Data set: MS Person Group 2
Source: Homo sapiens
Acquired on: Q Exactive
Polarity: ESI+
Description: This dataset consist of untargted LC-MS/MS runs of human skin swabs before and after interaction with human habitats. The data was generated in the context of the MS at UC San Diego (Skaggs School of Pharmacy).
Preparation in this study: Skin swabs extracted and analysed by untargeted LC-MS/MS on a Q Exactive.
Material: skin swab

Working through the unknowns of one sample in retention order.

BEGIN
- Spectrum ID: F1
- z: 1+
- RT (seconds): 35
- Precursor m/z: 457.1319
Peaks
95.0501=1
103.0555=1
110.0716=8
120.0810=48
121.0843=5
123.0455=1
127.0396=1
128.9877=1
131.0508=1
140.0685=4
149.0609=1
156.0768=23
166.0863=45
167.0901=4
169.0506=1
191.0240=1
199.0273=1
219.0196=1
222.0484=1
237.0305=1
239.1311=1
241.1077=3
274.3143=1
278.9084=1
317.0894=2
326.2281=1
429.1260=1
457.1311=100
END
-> By mass alone: 156.0768 C6H10N3O2+, 120.0810 C8H10N+, 110.0716 C5H8N3+. Commonly read as 120.0810 (phenylalanine immonium), 110.0716 (histidine immonium), though other structures fit.

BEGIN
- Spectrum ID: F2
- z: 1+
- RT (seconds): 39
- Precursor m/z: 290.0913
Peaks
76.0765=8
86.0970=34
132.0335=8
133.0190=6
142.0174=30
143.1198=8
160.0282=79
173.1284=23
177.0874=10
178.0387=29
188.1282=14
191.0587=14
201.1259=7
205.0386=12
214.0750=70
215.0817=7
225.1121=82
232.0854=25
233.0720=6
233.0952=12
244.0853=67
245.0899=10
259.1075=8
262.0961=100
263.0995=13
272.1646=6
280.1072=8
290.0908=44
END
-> Reads as metal adduct ion. Estimated probability 0.57.

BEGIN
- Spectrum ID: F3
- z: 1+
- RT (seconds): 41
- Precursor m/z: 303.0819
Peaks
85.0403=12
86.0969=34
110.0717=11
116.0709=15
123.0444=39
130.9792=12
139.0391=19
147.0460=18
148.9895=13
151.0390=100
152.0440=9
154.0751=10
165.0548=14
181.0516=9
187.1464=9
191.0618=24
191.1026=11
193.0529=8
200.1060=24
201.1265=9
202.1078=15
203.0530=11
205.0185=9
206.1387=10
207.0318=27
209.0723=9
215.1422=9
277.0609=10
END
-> By mass alone: 139.0391 C7H7O3+, 123.0444 C7H7O2+, 116.0709 C5H10NO2+, 110.0717 C5H8N3+, 86.0969 C5H12N+, 85.0403 C3H5N2O+. Commonly read as 86.0969 (leucine or isoleucine immonium), though other structures fit.

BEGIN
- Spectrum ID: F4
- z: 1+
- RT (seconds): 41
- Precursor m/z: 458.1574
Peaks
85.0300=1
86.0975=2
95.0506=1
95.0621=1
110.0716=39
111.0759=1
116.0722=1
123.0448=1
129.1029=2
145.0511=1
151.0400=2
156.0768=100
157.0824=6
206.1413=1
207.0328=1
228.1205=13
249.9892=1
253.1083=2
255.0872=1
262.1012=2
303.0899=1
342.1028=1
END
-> By mass alone: 156.0768 C6H10N3O2+, 110.0716 C5H8N3+. Commonly read as 110.0716 (histidine immonium), though other structures fit.

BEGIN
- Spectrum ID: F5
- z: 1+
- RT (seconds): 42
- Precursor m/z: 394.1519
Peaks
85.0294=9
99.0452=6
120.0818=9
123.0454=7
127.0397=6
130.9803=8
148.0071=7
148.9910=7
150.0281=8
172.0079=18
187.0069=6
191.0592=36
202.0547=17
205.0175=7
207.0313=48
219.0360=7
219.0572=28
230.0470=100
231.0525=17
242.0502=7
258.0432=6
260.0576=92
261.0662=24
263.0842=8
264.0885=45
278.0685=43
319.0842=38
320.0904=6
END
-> By mass alone: 127.0397 C6H7O3+.

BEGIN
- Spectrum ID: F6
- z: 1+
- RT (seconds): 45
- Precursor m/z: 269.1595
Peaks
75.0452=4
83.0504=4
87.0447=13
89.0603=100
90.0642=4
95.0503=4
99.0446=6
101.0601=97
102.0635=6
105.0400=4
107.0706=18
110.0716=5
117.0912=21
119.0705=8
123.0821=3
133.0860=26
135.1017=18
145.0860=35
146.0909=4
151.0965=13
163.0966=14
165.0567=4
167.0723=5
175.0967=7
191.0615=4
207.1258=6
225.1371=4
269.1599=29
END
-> C11H25O7+; most likely C11H24O7 as [M+H]+. No structure assigned. Estimated probability 0.79.
Ranked candidates for C11H24O7 [M+H]+: OCCOCCOCCOCC(O)COCCO (in silico) (9%) | 1,3-bis[2-(2-hydroxyethoxy)ethoxy]propan-2-ol, OCCOCCOCC(O)COCCOCCO (7%) | something else (84%)

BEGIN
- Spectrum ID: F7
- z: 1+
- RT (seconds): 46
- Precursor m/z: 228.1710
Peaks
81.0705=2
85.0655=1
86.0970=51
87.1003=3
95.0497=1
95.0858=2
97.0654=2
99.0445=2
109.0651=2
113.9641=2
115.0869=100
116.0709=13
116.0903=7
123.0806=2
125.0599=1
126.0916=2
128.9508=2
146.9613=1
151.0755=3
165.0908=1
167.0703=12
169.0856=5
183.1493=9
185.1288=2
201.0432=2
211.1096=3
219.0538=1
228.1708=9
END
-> Tentative composition C11H22N3O2+. Estimated probability 0.58.

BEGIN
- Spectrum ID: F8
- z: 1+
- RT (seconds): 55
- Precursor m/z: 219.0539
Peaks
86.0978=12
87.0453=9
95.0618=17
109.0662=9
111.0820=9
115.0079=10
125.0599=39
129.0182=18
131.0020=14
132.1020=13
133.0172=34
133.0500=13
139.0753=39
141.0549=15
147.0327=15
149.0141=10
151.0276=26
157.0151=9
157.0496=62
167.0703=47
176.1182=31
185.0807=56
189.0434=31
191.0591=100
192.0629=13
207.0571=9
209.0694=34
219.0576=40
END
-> Precursor loses CO to 191.0591, CH2O to 189.0434. By mass alone: 141.0549 C7H9O3+, 125.0599 C7H9O2+.

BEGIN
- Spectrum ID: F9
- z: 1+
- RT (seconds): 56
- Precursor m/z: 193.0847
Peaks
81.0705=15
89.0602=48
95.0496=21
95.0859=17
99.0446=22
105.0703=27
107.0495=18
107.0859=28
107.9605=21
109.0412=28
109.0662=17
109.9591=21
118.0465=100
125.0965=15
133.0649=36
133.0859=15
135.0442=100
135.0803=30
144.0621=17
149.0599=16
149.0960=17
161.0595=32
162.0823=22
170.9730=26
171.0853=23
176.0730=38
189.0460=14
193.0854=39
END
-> Precursor loses CH4O to 161.0595, CO2 to 149.0960. By mass alone: 135.0803 C9H11O+, 107.0859 C8H11+, 107.0495 C7H7O+, 105.0703 C8H9+, 99.0446 C5H7O2+, 95.0859 C7H11+, 95.0496 C6H7O+, 89.0602 C4H9O2+. Commonly read as 89.0602 (polyethylene glycol unit), though other structures fit.

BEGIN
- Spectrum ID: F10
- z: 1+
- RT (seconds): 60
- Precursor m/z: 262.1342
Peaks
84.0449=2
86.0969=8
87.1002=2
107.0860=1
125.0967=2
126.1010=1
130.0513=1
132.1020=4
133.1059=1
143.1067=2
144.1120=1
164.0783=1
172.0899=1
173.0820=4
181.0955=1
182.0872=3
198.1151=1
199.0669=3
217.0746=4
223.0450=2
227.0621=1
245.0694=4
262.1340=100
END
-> By mass alone: 125.0967 C8H13O+, 107.0860 C8H11+, 86.0969 C5H12N+, 84.0449 C4H6NO+. Commonly read as 86.0969 (leucine or isoleucine immonium), 84.0449 (glutamate or glutamine fragment), though other structures fit.

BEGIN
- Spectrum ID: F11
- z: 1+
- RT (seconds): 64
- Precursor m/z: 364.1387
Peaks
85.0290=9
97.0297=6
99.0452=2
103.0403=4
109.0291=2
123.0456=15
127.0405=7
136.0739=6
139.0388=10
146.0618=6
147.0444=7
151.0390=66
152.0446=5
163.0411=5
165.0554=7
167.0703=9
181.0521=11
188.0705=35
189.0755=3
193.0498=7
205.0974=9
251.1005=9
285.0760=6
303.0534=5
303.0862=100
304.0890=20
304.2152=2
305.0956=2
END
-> Tentative composition C18H22NO7+. Estimated probability 0.53.

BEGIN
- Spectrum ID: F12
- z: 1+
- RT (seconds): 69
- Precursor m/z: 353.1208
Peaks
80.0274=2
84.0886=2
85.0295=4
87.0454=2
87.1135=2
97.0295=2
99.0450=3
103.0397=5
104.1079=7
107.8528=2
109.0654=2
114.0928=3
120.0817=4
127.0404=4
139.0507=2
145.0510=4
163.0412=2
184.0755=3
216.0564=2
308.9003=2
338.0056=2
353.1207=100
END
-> By mass alone: 145.0510 C7H5N4+, 139.0507 C6H7N2O2+, 109.0654 C7H9O+, 103.0397 C4H7O3+.

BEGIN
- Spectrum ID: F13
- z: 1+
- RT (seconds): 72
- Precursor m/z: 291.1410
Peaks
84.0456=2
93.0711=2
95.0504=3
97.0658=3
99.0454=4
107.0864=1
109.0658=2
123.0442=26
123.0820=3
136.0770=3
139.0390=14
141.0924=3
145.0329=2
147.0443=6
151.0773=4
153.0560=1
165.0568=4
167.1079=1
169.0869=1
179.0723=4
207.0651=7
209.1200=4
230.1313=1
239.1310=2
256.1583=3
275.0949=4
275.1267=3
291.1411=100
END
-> By mass alone: 123.0442 C7H7O2+.

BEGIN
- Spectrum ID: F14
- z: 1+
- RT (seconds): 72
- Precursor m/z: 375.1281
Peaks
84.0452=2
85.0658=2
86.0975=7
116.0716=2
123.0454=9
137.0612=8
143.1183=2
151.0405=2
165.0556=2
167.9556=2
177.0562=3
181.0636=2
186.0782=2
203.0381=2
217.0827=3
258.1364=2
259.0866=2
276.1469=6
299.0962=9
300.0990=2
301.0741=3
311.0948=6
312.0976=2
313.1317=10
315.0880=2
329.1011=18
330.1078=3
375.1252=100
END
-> Precursor loses CH3NO to 330.1078. By mass alone: 143.1183 C7H15N2O+.

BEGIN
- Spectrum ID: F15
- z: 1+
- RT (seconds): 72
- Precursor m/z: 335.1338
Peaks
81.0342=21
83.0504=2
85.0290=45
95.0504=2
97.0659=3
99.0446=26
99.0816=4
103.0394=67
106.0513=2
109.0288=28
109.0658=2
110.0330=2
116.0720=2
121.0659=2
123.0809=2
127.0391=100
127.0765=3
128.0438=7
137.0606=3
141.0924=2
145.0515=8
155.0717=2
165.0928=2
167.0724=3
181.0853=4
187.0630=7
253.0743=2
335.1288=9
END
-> C14H23O9+; most likely C14H22O9 as [M+H]+. No structure assigned. Estimated probability 0.75.

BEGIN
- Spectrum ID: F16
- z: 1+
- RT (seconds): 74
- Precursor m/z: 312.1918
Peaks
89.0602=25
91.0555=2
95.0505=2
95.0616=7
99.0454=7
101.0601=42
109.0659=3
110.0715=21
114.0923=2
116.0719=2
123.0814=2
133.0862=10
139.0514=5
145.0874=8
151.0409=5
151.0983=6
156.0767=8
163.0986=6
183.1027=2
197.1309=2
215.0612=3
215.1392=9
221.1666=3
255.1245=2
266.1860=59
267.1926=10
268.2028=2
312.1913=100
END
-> Precursor loses CH2O2 to 266.1860. C15H26N3O4+; most likely C15H25N3O4 as [M+H]+. No structure assigned. Class: Carboxylic acids and derivatives. Estimated probability 0.83.

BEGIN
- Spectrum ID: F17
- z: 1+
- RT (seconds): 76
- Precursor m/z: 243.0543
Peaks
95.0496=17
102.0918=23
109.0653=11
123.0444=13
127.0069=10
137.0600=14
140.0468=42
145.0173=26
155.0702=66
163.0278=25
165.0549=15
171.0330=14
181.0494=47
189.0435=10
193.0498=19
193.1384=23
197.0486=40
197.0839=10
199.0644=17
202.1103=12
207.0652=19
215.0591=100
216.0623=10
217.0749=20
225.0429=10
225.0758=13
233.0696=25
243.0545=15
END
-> Precursor loses CO to 215.0591, CO2 to 199.0644, CH2O2 to 197.0486. By mass alone: 155.0702 C8H11O3+, 137.0600 C8H9O2+, 123.0444 C7H7O2+, 109.0653 C7H9O+, 95.0496 C6H7O+.

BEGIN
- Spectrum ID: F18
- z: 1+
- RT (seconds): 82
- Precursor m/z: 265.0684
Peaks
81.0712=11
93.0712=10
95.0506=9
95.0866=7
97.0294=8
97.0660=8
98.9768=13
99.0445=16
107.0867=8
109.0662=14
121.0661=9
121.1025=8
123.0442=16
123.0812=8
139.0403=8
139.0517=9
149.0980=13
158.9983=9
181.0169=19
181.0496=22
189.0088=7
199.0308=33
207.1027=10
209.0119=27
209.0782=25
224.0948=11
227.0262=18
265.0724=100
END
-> By mass alone: 123.0812 C8H11O+, 123.0442 C7H7O2+, 99.0445 C5H7O2+.

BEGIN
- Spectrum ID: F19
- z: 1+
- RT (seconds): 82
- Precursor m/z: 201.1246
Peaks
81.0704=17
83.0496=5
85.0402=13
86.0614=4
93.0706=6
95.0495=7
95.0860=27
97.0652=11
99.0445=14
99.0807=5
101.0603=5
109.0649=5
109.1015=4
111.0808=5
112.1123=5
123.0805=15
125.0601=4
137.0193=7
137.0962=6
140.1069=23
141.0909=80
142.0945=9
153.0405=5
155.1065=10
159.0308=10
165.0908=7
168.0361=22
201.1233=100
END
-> C9H17N2O3+; most likely C9H16N2O3 as [M+H]+. No structure assigned. Estimated probability 0.70.
